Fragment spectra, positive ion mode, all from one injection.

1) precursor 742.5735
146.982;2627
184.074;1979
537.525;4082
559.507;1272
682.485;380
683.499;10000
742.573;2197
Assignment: Ion formula probably C40H82NNaO7P+. Observed at 57.5 min.

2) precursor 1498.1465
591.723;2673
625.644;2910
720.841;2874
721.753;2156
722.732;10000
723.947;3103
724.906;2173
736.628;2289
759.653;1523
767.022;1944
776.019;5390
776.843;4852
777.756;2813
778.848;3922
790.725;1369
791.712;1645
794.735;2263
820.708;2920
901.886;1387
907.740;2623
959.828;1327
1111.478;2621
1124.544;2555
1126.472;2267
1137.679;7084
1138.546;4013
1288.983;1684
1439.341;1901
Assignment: Ion formula probably C82H164NO17P2+. What was isolated is the M+1 isotope of that ion. Observed at 57.6 min.

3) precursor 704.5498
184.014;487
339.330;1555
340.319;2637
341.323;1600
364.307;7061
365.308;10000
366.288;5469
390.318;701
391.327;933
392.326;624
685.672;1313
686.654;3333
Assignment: Ion formula probably C39H77NO7P+. What was isolated is the M+2 isotope of that ion. Observed at 57.7 min.

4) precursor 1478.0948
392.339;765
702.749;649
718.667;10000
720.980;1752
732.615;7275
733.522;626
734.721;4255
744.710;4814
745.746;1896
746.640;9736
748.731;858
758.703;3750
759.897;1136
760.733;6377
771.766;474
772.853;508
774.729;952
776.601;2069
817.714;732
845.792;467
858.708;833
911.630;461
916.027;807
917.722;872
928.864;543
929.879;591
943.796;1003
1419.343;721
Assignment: Ion formula probably C82H156N2NaO14P2+. This ion alone may not settle the call. Some main peaks are unassigned, so the spectrum may be mixed. Observed at 57.7 min.

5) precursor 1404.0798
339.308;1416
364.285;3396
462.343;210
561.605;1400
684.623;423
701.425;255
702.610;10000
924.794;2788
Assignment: Ion formula probably C78H153N2O14P2+. This ion alone may not settle the call. Some main peaks are unassigned, so the spectrum may be mixed. Observed at 57.7 min.

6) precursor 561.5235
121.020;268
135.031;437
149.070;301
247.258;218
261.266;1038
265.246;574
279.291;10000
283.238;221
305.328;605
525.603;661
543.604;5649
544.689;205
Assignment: Ion formula probably C37H69O3+. This scan alone may not settle the call. Some main peaks are unassigned, so the spectrum may be mixed. Observed at 57.8 min.

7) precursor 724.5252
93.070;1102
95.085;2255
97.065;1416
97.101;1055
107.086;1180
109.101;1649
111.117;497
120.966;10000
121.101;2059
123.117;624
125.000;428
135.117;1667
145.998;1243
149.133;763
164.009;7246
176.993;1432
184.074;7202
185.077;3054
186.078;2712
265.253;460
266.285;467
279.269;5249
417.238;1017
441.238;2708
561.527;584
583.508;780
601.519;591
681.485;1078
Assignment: Composition C39H76NNaO7P+; not identified further. Likely class: Glycerophospholipids. Observed at 57.8 min.

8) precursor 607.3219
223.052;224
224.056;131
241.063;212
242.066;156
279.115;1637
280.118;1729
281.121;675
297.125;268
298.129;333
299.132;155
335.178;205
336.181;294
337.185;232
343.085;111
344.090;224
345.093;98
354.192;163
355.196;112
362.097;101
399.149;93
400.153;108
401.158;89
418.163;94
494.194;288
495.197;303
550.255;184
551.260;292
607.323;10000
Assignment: Ion formula probably C33H51O6P2+. What was isolated is the M+2 isotope of that ion. Observed at 57.8 min.

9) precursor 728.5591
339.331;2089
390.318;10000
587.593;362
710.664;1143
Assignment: Ion formula probably C41H79NO7P+. This scan alone may not settle the call. Observed at 57.9 min.

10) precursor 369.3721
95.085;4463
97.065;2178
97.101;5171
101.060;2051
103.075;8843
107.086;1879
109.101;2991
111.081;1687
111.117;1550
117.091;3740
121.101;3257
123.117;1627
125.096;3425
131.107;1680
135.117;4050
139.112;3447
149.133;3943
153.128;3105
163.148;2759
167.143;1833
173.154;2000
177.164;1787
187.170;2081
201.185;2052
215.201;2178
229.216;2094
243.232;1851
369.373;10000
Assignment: Ion formula probably C24H49O2+. Likely class: Fatty Acyls. Observed at 58.0 min.

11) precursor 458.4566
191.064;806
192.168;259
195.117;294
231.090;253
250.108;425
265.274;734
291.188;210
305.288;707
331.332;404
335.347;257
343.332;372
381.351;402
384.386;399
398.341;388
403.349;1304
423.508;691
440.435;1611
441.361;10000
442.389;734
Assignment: Ion formula probably C28H60NO3+. This scan alone may not settle the call. Some main peaks are unassigned, so the spectrum may be mixed. Observed at 58.1 min.

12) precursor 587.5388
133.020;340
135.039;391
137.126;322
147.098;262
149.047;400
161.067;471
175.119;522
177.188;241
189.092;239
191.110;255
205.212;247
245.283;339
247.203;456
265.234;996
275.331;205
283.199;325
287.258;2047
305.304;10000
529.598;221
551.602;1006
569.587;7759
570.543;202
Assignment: Ion formula probably C39H71O3+. This scan alone may not settle the call. Some main peaks are unassigned, so the spectrum may be mixed. Observed at 58.1 min.

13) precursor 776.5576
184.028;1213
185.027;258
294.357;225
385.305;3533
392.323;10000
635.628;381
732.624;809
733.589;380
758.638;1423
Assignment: Ion formula probably C45H79NO7P+. This scan alone may not settle the call. Observed at 58.1 min.

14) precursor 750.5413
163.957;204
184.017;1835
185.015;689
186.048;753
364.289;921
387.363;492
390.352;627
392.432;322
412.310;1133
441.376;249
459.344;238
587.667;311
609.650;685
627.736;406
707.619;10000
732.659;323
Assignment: Composition C41H78NNaO7P+; not identified further. This scan alone may not settle the call. Some main peaks are unassigned, so the spectrum may be mixed. Observed at 58.2 min.

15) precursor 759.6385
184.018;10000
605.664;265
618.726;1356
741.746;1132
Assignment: Ion formula probably C43H88N2O6P+. This scan alone may not settle the call. Observed at 58.2 min.

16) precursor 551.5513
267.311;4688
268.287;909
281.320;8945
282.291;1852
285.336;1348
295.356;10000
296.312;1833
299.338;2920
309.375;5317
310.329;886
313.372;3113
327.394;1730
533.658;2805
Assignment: Composition C35H71N2O2+; not identified further. This scan alone may not settle the call. Some main peaks are unassigned, so the spectrum may be mixed. Observed at 58.3 min.

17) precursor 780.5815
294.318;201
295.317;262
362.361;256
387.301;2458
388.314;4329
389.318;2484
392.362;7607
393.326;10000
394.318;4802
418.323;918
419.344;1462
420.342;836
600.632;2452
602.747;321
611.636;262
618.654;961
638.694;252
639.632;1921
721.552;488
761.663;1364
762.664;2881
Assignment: Ion formula probably C45H81NO7P+. What was isolated is the M+2 isotope of that ion. Observed at 58.4 min.

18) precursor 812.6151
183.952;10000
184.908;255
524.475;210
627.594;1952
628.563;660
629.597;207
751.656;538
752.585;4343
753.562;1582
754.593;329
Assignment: Composition C46H87NO8P+; not identified further. This scan alone may not settle the call. Some main peaks are unassigned, so the spectrum may be mixed. Observed at 58.4 min.

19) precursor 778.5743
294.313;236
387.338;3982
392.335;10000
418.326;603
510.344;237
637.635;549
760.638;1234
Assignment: Composition C45H81NO7P+; not identified further. This scan alone may not settle the call. Observed at 58.6 min.

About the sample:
Organism or sample type: Homo sapiens
MS platform: LTQ Orbitrap Velos
Treatment: icMERS-CoV infection
Time: 3 hours
Method: lipidomics, positive mode
Material: Calu-3 2B4 cells
Project: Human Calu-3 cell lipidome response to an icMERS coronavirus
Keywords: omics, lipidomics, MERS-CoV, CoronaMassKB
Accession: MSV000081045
